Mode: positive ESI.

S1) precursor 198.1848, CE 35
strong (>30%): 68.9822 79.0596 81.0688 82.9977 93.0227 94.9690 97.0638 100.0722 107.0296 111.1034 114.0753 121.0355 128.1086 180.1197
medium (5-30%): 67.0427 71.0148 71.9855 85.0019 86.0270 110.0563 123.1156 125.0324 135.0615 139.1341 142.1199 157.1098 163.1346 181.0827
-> Ion formula probably C12H24NO+. Much of the strong signal is not assigned to this ion. Eluted at 1931 s.

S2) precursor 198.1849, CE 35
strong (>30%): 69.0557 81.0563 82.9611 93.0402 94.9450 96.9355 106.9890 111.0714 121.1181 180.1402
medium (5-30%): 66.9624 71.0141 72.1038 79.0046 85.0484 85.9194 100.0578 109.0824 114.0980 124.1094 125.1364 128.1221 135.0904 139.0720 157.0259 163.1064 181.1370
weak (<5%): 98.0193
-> Ion formula probably C12H24NO+. Much of the strong signal is not assigned to this ion. Eluted at 1796 s.

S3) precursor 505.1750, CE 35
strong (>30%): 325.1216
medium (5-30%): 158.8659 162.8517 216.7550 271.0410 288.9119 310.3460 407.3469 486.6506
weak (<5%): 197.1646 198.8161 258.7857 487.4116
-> Candidate ion formulas, none certain: C31H25N2O5+ (score 0.14, explains 34%). Eluted at 783 s.

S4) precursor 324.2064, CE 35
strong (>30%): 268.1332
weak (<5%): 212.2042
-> Ion formula probably C20H26N3O+. This scan alone may not settle the call. Much of the strong signal is not assigned to this ion. Eluted at 1652 s.

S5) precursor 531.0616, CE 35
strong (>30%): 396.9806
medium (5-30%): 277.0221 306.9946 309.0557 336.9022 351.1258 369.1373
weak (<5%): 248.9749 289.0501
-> Reads as inorganic or metal-containing ion. This scan alone may not settle the call. Eluted at 958 s.

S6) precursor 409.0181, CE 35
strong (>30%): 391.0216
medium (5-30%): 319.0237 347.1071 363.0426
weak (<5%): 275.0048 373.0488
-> Reads as inorganic or metal-containing ion. This scan alone may not settle the call. Eluted at 934 s.

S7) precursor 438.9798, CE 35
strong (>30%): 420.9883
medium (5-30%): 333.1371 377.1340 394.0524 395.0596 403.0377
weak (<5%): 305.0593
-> Reads as inorganic or metal-containing ion. This scan alone may not settle the call. Eluted at 914 s.

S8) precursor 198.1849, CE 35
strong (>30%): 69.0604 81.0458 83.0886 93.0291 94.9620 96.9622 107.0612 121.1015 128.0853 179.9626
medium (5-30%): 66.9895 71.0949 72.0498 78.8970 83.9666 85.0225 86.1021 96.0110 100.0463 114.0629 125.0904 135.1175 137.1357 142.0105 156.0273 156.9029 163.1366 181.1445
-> Ion formula probably C12H24NO+. Much of the strong signal is not assigned to this ion. Eluted at 1593 s.

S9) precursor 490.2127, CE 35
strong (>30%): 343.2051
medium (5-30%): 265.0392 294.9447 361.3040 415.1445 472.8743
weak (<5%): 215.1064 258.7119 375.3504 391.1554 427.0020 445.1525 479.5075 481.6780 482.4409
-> Candidate ion formulas, none certain: C31H28N3O3+ (score 0.14, explains 42%). Eluted at 1601 s.

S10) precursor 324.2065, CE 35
strong (>30%): 268.1808 [C17H22N3+]
weak (<5%): 212.1012
-> Ion formula probably C20H26N3O+. This scan alone may not settle the call. Eluted at 1642 s.

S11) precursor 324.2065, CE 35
strong (>30%): 268.1945 [C18H24N2+•]
weak (<5%): 212.0783
-> Ion formula probably C20H26N3O+. This scan alone may not settle the call. Eluted at 1987 s.

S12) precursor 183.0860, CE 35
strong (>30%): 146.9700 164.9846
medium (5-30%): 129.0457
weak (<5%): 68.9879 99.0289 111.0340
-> Ion formula probably C6H15O6+. This scan alone may not settle the call. Much of the strong signal is not assigned to this ion. Eluted at 738 s.

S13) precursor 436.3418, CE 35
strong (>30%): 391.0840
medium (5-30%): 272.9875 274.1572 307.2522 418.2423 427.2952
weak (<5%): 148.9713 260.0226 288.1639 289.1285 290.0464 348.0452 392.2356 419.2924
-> Ion formula probably C26H46NO4+. Much of the strong signal is not assigned to this ion. Eluted at 1923 s.

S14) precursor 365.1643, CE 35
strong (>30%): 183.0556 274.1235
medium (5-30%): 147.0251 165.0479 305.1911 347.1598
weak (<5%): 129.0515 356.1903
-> Ion formula probably C12H29O12+. Another ion of the same compound would help confirm this. Much of the strong signal is not assigned to this ion. Eluted at 735 s.

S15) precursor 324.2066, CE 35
strong (>30%): 268.1942 [C18H24N2+•]
weak (<5%): 212.1499
-> Ion formula probably C20H26N3O+. This scan alone may not settle the call. Eluted at 1648 s.

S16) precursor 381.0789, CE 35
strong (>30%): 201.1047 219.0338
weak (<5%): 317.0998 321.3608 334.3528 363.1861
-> Candidate ion formulas, none certain: C10H22O13P+ (score 0.53, explains 76%); C12H22KO11+ (score 0.34, explains 76%). If right, neutral C10H21O13P, [M+H]+. Eluted at 792 s.

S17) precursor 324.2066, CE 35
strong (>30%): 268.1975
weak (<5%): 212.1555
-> Ion formula probably C20H26N3O+. This scan alone may not settle the call. Much of the strong signal is not assigned to this ion. Eluted at 1983 s.

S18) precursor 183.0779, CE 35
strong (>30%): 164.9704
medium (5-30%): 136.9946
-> Ion formula probably C6H16O4P+. Much of the strong signal is not assigned to this ion. Eluted at 1445 s.

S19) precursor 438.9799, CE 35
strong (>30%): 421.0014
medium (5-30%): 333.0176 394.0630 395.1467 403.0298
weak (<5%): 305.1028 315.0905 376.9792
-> Reads as inorganic or metal-containing ion. This scan alone may not settle the call. Eluted at 888 s.

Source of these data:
Listed for the study as a whole: Petroselinum crispum, blank sample
Mass spectrometer: LTQ-FT (Thermo Fisher Scientific)
Sample metadata: treatment: cultivation shelf grown, 15N labeled; organism: Petroselinum crispum; cultivar: Paramount; tissue: root
Dataset: LC-MS analysis of parsley
